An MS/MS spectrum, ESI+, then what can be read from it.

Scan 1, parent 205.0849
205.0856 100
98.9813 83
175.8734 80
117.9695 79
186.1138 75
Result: Best ion formula, uncertain: C12H13O3+. A better scan would help confirm this. Elutes at 63.4 min.

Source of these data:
Species: Homo sapiens
Acquired on: LTQ Orbitrap Velos
Preparation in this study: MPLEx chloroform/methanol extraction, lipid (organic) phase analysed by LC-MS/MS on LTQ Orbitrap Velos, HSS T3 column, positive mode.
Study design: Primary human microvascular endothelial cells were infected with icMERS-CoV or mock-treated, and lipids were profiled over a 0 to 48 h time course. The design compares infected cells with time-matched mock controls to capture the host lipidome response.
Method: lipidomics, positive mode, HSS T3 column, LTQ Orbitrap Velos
Extract: MPLEx chloroform phase (lipids)
Time: 12 h
Material: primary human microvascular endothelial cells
Treatment: mock infection
Data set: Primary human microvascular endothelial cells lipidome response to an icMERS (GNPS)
